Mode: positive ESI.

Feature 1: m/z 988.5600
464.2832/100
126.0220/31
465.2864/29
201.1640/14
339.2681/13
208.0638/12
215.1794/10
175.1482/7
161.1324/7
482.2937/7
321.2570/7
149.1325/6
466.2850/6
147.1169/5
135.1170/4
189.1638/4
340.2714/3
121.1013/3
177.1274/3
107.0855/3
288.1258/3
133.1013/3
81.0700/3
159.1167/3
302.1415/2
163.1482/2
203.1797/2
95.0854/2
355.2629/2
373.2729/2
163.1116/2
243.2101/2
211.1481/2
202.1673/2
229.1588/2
Fragments with one fitting formula: 161.1324 C12H17+, 149.1325 C11H17+. Eluted at 4.2 min.

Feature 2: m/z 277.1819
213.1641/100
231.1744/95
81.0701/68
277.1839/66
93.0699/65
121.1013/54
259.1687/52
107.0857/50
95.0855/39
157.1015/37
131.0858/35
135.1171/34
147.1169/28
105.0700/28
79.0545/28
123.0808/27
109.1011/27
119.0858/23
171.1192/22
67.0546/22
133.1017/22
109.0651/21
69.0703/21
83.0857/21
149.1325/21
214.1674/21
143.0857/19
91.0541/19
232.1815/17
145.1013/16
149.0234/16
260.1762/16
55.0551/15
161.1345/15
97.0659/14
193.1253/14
Fragments with one fitting formula: 157.1015 C12H13+, 147.1169 C11H15+, 145.1013 C11H13+, 143.0857 C11H11+, 135.1171 C10H15+, 133.1017 C10H13+, 131.0858 C10H11+, 121.1013 C9H13+, 119.0858 C9H11+, 107.0857 C8H11+, 105.0700 C8H9+, 97.0659 C6H9O+, 83.0857 C6H11+, 81.0701 C6H9+, 79.0545 C6H7+, 69.0703 C5H9+, 67.0546 C5H7+, 55.0551 C4H7+. Eluted at 3.6 min.

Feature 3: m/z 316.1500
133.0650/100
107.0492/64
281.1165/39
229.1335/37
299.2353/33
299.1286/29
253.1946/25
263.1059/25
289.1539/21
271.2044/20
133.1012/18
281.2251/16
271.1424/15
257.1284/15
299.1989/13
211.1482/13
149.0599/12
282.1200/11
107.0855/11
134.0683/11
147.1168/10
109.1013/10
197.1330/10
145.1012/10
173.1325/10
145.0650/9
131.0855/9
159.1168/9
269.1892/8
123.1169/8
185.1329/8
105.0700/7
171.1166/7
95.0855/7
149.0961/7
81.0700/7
Fragments with one fitting formula: 173.1325 C13H17+, 171.1166 C13H15+, 159.1168 C12H15+, 147.1168 C11H15+, 145.1012 C11H13+, 133.1012 C10H13+, 131.0855 C10H11+, 123.1169 C9H15+, 109.1013 C8H13+, 107.0855 C8H11+, 105.0700 C8H9+, 95.0855 C7H11+, 81.0700 C6H9+. Eluted at 3.8 min.

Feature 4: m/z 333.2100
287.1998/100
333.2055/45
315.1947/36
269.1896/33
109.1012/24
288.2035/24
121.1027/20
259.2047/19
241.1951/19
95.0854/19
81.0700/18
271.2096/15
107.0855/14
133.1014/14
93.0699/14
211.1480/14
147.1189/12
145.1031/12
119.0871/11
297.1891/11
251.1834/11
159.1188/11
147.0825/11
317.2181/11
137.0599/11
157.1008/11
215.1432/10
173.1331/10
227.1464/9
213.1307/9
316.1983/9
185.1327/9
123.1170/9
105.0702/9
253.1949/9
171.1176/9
Neutral losses: 2 H2O to 297.1891. Fragments with one fitting formula: 173.1331 C13H17+, 171.1176 C13H15+, 157.1008 C12H13+, 133.1014 C10H13+, 123.1170 C9H15+, 109.1012 C8H13+, 107.0855 C8H11+, 105.0702 C8H9+, 95.0854 C7H11+, 93.0699 C7H9+, 81.0700 C6H9+. Eluted at 4.3 min.

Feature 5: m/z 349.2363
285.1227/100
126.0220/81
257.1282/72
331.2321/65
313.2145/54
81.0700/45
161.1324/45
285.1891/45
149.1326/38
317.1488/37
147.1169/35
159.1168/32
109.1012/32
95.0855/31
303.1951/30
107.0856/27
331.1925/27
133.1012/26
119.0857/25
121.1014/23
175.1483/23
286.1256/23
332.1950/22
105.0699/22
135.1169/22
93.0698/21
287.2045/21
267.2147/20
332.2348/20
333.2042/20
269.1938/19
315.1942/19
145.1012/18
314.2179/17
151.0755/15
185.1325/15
C21H33O4+; most likely C21H32O4 as [M+H]+. No structure assigned. Eluted at 3.6 min.
Annotated peaks: 333.2042: C20H29O4+ (CH4 lost); 315.1942: C20H27O3+ (CH6O lost); 313.2145: C21H29O2+ (2 H2O lost); 303.1951: C19H27O3+ (C2H6O lost); 185.1325: C14H17+; 175.1483: C13H19+; 161.1324: C12H17+; 159.1168: C12H15+; 151.0755: C9H11O2+; 149.1326: C11H17+; 147.1169: C11H15+; 145.1012: C11H13+; 135.1169: C10H15+; 133.1012: C10H13+; 121.1014: C9H13+; 119.0857: C9H11+; 109.1012: C8H13+; 107.0856: C8H11+; 105.0699: C8H9+; 95.0855: C7H11+; 93.0698: C7H9+; 81.0700: C6H9+
Chance of each structure for C21H32O4 [M+H]+: Alfadolone, CC12CC(=O)C3C(CCC4CC(O)CCC43C)C1CCC2C(=O)CO 0.38; CC(=O)C1(O)CCC2C3CCC4CC(O)CCC4(C)C3C(=O)CC21C 0.10; something else 0.52

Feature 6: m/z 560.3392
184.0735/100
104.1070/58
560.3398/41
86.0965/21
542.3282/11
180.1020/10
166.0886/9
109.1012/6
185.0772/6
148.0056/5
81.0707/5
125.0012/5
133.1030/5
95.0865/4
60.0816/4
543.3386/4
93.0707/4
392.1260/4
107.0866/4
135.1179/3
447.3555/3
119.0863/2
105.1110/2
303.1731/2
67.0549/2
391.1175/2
Neutral losses: H2O to 542.3282. Fragments with one fitting formula: 109.1012 C8H13+, 104.1070 C5H14NO+, 86.0965 C5H12N+. Commonly read as 104.1070 (choline), though other structures fit. Eluted at 4.5 min.

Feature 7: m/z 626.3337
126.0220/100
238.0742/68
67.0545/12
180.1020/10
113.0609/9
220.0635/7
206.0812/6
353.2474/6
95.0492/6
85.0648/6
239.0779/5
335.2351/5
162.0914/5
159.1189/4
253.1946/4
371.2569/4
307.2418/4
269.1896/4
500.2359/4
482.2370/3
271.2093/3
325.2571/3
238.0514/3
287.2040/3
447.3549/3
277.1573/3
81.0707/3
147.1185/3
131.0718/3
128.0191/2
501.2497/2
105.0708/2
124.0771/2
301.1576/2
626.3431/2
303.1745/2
Fragments with one fitting formula: 113.0609 C6H9O2+, 67.0545 C5H7+. Eluted at 3.9 min.

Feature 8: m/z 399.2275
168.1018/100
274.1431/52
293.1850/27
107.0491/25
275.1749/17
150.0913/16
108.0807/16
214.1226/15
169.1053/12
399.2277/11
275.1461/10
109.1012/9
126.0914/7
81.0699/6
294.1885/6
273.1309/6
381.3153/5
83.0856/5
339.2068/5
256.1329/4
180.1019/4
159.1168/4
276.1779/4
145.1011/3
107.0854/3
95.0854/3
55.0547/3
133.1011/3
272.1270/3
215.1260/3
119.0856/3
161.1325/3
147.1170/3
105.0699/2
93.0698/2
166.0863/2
C23H31N2O4+; most likely C23H30N2O4 as [M+H]+. No structure assigned. Eluted at 4.0 min.
Annotated peaks: 399.2277: C23H31N2O4+ (precursor); 339.2068: C21H27N2O2+ (C2H4O2 lost); 293.1850: C16H25N2O3+; 275.1749: C16H23N2O2+; 274.1431: C16H20NO3+; 256.1329: C16H18NO2+; 214.1226: C14H16NO+; 180.1019: C10H14NO2+; 168.1018: C9H14NO2+; 150.0913: C9H12NO+; 126.0914: C7H12NO+; 109.1012: C8H13+; 108.0807: C7H10N+; 107.0491: C7H7O+; 83.0856: C6H11+; 81.0699: C6H9+

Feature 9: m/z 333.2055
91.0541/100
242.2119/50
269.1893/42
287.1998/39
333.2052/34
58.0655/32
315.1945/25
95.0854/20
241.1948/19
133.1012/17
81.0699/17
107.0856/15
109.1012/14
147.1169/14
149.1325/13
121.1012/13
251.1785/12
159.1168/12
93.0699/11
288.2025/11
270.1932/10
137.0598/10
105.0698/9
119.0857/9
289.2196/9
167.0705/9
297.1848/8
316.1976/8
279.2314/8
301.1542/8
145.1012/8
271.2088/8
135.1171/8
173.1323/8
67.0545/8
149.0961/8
C20H29O4+; most likely C20H28O4 as [M+H]+. No structure assigned. Eluted at 3.9 min.
Annotated peaks: 333.2052: C20H29O4+ (precursor); 315.1945: C20H27O3+ (H2O lost); 297.1848: C20H25O2+ (2 H2O lost); 287.1998: C19H27O2+ (CH2O2 lost); 269.1893: C19H25O+ (CH2O2 + H2O lost); 251.1785: C19H23+ (CH6O4 lost); 241.1948: C18H25+ (C2H4O4 lost); 173.1323: C13H17+; 167.0705: C9H11O3+; 159.1168: C12H15+; 149.1325: C11H17+; 149.0961: C10H13O+; 147.1169: C11H15+; 145.1012: C11H13+; 137.0598: C8H9O2+; 135.1171: C10H15+; 133.1012: C10H13+; 121.1012: C9H13+; 119.0857: C9H11+; 109.1012: C8H13+; 107.0856: C8H11+; 105.0698: C8H9+; 95.0854: C7H11+; 93.0699: C7H9+; 91.0541: C7H7+; 81.0699: C6H9+; 67.0545: C5H7+

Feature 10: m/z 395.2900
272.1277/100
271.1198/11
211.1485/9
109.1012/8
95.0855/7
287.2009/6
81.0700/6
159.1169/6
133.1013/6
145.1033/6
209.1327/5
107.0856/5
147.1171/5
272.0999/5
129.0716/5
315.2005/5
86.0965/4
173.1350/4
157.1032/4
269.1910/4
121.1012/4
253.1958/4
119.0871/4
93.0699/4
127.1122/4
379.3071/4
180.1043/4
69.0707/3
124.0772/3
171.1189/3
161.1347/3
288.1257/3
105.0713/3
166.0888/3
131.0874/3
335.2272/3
Fragments with one fitting formula: 159.1169 C12H15+, 147.1171 C11H15+, 133.1013 C10H13+, 109.1012 C8H13+, 107.0856 C8H11+, 95.0855 C7H11+, 81.0700 C6H9+. Eluted at 3.6 min.

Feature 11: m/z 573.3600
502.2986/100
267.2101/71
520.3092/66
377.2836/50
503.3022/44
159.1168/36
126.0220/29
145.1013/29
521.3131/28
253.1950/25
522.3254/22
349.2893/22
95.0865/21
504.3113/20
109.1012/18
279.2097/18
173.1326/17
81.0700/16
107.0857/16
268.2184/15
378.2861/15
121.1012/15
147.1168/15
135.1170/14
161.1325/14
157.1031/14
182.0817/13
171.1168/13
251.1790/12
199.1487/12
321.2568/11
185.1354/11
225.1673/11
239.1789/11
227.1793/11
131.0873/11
C29H53N2O7S+; most likely C29H49NO7S as [M+NH4]+. No structure assigned. Class: Steroids and steroid derivatives. A better scan would help confirm this. Eluted at 4.1 min.
Annotated peaks: 520.3092: C29H46NO5S+ (2 H2O + NH3 lost); 502.2986: C29H44NO4S+ (H9NO3 lost); 321.2568: C16H37N2O2S+; 268.2184: C20H28+•; 267.2101: C20H27+; 253.1950: C19H25+; 239.1789: C18H23+; 227.1793: C17H23+; 225.1673: C14H25S+; 199.1487: C15H19+; 185.1354: C11H21S+; 182.0817: C9H12NO3+; 173.1326: C13H17+; 171.1168: C13H15+; 161.1325: C12H17+; 159.1168: C12H15+; 147.1168: C11H15+; 145.1013: C11H13+; 135.1170: C10H15+; 126.0220: C2H8NO3S+; 121.1012: C9H13+; 109.1012: C8H13+; 107.0857: C8H11+; 95.0865: C7H11+; 81.0700: C6H9+

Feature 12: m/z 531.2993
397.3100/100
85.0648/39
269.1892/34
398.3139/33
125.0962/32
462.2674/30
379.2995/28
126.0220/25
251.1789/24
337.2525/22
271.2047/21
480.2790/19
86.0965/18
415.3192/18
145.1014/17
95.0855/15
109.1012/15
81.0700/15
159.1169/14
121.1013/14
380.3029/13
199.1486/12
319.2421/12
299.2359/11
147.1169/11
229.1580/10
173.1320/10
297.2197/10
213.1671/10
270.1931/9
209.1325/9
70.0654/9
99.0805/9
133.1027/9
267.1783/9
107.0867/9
Fragments with one fitting formula: 159.1169 C12H15+, 147.1169 C11H15+, 145.1014 C11H13+, 121.1013 C9H13+, 109.1012 C8H13+, 107.0867 C8H11+, 95.0855 C7H11+, 86.0965 C5H12N+, 81.0700 C6H9+, 70.0654 C4H8N+. Commonly read as 86.0965 (leucine or isoleucine immonium), though other structures fit. Eluted at 3.7 min.

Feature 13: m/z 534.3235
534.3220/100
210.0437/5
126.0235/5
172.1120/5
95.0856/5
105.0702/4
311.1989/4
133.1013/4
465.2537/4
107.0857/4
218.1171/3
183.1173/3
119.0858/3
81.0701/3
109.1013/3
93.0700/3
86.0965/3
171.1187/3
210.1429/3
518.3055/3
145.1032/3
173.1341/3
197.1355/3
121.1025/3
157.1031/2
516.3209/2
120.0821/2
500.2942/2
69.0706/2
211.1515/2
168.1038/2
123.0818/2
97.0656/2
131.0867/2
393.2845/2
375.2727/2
Fragments with one fitting formula: 172.1120 C12H14N+, 133.1013 C10H13+, 131.0867 C10H11+, 119.0858 C9H11+, 109.1013 C8H13+, 107.0857 C8H11+, 105.0702 C8H9+, 97.0656 C6H9O+, 95.0856 C7H11+, 93.0700 C7H9+, 86.0965 C5H12N+, 81.0701 C6H9+, 69.0706 C5H9+. Commonly read as 86.0965 (leucine or isoleucine immonium), though other structures fit. Eluted at 4.0 min.

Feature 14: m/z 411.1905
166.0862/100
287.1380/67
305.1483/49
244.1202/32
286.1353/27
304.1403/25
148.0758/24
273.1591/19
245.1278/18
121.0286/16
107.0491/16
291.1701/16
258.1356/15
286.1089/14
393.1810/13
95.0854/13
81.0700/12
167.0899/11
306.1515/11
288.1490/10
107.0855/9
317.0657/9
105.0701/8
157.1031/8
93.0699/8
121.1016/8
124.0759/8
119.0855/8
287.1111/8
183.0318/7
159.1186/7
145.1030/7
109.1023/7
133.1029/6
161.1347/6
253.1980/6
Best ion formula, uncertain: C23H27N2O5+. Eluted at 3.8 min.
Annotated peaks: 393.1810: C23H25N2O4+ (H2O lost); 305.1483: C16H21N2O4+; 304.1403: C16H20N2O4+•; 291.1701: C16H23N2O3+; 287.1380: C16H19N2O3+; 286.1353: C21H18O+•; 286.1089: C16H16NO4+; 273.1591: C16H21N2O2+; 245.1278: C14H17N2O2+; 244.1202: C14H16N2O2+•; 166.0862: C9H12NO2+; 148.0758: C9H10NO+; 124.0759: C7H10NO+; 121.1016: C9H13+; 121.0286: C7H5O2+; 119.0855: C9H11+; 109.1023: C8H13+; 107.0855: C8H11+; 107.0491: C7H7O+; 105.0701: C8H9+; 95.0854: C7H11+; 93.0699: C7H9+; 81.0700: C6H9+

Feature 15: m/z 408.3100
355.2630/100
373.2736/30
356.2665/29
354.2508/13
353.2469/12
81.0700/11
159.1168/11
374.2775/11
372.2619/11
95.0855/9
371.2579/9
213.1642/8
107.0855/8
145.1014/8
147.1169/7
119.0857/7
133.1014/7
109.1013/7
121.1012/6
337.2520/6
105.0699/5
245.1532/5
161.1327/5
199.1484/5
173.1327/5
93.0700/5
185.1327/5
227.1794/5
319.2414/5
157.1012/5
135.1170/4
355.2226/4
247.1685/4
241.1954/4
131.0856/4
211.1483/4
Tentatively 7alpha-hydroxy-3-oxo-5beta-cholan-24-oate, CC(CCC(=O)O)C1CCC2C3C(O)CC4CC(=O)CCC4(C)C3CCC12C or a related isomer (C24H38O4, [M+NH4]+). Eluted at 3.8 min.
Annotated peaks: 373.2736: C24H37O3+ (H2O + NH3 lost); 355.2630: C24H35O2+ (2 H2O + NH3 lost); 337.2520: C24H33O+ (H9NO3 lost); 319.2414: C24H31+ (H11NO4 lost); 247.1685: C16H23O2+; 213.1642: C16H21+; 211.1483: C16H19+; 199.1484: C15H19+; 185.1327: C14H17+; 173.1327: C13H17+; 161.1327: C12H17+; 159.1168: C12H15+; 157.1012: C12H13+; 147.1169: C11H15+; 145.1014: C11H13+; 135.1170: C10H15+; 133.1014: C10H13+; 131.0856: C10H11+; 121.1012: C9H13+; 119.0857: C9H11+; 109.1013: C8H13+; 107.0855: C8H11+; 105.0699: C8H9+; 95.0855: C7H11+; 93.0700: C7H9+; 81.0700: C6H9+
Chance of each structure for C24H38O4 [M+NH4]+: Apocholic acid, CC(CCC(=O)O)C1CCC2=C3CCC4CC(O)CCC4(C)C3CC(O)C21C 0.30; 7alpha-hydroxy-3-oxo-5beta-cholan-24-oate, CC(CCC(=O)O)C1CCC2C3C(O)CC4CC(=O)CCC4(C)C3CCC12C 0.12; something else 0.58

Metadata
Source: Mus musculus
Mass spectrometer: Q Exactive
Preparation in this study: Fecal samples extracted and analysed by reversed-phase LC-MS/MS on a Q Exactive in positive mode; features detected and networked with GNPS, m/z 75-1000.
Sample: health: obstructive sleep apnea model; medium: high-fat diet; method: RPLC positive mode Q Exactive; time: age 15.5 weeks; genotype: Ldlr knockout; material: feces; treatment: intermittent hypoxia and hypercapnia
Project: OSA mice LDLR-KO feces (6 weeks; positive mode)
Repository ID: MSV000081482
